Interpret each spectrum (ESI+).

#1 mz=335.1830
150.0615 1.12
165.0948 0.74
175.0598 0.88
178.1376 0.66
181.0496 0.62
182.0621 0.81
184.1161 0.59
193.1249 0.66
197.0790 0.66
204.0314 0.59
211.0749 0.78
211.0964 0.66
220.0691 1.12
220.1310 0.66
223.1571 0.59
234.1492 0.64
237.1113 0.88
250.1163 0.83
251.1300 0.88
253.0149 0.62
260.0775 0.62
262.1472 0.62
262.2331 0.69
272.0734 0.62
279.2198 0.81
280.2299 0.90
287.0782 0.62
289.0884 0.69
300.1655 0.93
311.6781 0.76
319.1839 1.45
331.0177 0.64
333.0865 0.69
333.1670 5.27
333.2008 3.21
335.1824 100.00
Tentative composition C17H28NaO5+. Another ion of the same compound would help confirm this. Eluted at 197 s.

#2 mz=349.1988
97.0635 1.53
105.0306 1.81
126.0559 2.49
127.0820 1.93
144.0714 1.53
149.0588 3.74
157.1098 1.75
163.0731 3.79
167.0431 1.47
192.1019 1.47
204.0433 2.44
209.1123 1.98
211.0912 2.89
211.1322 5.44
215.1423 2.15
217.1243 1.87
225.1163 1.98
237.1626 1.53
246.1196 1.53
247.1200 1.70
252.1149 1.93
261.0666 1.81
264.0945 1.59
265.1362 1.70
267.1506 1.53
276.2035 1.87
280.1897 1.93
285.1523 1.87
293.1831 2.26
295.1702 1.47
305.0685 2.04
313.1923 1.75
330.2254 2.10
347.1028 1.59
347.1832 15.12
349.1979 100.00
Ion formula C20H29O5+; adduct and structure open. A better scan would help confirm this. Eluted at 188 s.

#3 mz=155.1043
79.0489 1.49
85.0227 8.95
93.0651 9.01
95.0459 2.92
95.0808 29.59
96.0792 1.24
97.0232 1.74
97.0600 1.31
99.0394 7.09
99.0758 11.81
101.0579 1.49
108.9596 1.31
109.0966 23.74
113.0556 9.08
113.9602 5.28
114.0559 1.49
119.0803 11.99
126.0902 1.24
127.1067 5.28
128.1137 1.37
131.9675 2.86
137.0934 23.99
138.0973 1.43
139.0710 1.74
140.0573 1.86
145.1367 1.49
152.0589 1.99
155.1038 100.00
Neutral losses: H2O to 137.0934. Eluted at 186 s.

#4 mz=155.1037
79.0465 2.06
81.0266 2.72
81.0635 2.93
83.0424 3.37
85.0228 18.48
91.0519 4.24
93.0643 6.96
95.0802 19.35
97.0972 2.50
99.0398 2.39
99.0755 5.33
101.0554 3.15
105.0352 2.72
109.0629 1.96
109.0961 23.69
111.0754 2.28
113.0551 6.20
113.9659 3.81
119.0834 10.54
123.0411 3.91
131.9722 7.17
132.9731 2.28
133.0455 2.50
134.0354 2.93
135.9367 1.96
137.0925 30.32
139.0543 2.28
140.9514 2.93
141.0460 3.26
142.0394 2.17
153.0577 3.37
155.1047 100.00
Tentative composition C7H16NaO2+. A better scan would help confirm this. Eluted at 194 s.

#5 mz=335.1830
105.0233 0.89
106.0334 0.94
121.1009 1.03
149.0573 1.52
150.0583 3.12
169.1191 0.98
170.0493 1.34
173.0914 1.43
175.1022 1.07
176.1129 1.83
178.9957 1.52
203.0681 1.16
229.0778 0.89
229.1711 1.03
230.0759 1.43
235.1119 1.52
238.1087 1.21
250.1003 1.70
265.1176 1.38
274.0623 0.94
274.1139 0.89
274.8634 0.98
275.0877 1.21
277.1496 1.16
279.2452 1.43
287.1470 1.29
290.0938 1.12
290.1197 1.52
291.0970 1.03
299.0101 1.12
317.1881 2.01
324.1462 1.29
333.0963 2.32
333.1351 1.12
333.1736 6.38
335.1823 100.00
Tentative composition C17H28NaO5+. Another ion of the same compound would help confirm this. Eluted at 195 s.

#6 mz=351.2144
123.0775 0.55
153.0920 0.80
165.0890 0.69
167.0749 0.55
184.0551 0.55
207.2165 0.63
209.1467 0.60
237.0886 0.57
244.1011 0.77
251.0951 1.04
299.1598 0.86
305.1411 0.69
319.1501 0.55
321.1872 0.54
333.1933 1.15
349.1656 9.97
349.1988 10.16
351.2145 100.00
Tentative composition C18H32NaO5+. A better scan would help confirm this. Eluted at 192 s.

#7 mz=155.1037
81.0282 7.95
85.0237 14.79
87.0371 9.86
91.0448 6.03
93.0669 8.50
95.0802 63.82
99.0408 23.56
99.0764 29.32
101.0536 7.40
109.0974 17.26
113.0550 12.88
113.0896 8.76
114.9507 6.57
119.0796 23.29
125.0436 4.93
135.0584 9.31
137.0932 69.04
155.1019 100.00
Tentative composition C7H16NaO2+. A better scan would help confirm this. Eluted at 194 s.

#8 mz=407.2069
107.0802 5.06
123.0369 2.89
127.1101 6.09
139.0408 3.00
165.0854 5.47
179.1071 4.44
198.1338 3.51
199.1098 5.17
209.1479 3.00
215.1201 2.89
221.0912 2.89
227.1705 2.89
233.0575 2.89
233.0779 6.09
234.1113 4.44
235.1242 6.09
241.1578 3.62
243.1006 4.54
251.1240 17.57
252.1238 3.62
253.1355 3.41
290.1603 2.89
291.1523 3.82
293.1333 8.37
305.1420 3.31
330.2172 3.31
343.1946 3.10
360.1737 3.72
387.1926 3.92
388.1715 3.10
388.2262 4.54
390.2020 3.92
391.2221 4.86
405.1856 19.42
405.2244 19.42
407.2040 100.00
Tentative composition C22H31O7+. A better scan would help confirm this. Eluted at 189 s.

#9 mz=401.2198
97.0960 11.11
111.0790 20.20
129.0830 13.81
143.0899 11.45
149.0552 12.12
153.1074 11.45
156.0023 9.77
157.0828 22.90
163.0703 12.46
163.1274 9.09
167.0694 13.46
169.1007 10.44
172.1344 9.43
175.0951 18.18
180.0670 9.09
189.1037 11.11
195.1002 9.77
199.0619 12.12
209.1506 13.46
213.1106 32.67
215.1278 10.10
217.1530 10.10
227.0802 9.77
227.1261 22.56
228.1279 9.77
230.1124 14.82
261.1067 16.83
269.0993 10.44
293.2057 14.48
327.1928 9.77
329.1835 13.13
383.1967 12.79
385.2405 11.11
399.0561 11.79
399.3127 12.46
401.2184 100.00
Tentative composition C20H33O8+. Another ion of the same compound would help confirm this. Eluted at 201 s.

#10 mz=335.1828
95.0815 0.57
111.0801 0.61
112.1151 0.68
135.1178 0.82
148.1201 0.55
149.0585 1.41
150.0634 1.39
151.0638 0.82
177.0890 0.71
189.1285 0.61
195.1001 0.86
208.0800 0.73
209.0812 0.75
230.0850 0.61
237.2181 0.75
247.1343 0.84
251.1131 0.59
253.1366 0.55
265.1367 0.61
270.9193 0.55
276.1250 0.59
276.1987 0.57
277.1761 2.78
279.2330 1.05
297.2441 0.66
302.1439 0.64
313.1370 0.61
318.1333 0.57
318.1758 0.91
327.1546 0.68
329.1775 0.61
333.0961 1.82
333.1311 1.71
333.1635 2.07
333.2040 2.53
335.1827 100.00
Tentative composition C17H28NaO5+. Another ion of the same compound would help confirm this. Eluted at 196 s.

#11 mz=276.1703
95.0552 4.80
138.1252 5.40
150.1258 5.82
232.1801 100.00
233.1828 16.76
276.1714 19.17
Ion formula C15H22N3O2+; adduct and structure open. A better scan would help confirm this. (p = 0.93). Eluted at 174 s.
Peak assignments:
276.1714 = precursor
232.1801 = C14H22N3+ loss of CO2
150.1258 = C10H16N+ loss of C5H6N2O2
Ranked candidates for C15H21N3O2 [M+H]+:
CCCCCc1cccn1C(Cc1cnc[nH]1)C(=O)O (in silico) 10%
none of these 90%

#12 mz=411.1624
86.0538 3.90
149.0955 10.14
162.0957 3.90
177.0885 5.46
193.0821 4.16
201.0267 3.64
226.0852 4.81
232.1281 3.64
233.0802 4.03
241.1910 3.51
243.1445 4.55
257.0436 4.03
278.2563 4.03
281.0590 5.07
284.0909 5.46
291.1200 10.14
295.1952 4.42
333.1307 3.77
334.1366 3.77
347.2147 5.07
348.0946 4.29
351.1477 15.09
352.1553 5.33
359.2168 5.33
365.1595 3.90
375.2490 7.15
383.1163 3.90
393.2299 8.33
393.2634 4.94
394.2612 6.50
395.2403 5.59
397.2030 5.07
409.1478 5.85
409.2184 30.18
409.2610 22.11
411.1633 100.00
Tentative composition C18H28NaO9+. A better scan would help confirm this. Eluted at 197 s.

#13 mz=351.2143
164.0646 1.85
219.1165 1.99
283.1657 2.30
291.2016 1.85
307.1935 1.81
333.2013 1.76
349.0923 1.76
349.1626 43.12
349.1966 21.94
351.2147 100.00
Tentative composition C18H32NaO5+. A better scan would help confirm this. Eluted at 190 s.

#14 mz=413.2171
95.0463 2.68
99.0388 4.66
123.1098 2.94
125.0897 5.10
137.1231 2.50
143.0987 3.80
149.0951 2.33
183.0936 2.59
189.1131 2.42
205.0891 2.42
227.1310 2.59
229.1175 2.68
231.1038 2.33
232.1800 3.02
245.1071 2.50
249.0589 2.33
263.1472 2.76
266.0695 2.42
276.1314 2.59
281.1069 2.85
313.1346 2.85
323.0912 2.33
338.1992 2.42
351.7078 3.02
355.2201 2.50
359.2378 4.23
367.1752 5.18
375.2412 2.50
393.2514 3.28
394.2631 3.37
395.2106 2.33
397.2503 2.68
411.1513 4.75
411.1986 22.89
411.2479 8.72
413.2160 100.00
Tentative composition C19H34NaO8+. Another ion of the same compound would help confirm this. Eluted at 195 s.

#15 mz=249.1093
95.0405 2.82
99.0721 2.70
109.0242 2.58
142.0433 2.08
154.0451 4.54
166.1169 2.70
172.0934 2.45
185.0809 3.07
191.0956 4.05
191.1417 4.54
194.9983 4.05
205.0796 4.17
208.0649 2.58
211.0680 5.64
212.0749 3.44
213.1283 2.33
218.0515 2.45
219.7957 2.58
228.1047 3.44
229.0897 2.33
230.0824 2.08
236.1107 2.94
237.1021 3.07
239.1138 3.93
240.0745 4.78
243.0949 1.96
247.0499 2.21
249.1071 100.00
Ion formula C12H18NaO4+; adduct and structure open. Another ion of the same compound would help confirm this. Eluted at 190 s.

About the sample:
Source: Homo sapiens
Instrument: maXis
This injection: material: skin; clinical group: healthy
Study: DrugMetabolism
Tags: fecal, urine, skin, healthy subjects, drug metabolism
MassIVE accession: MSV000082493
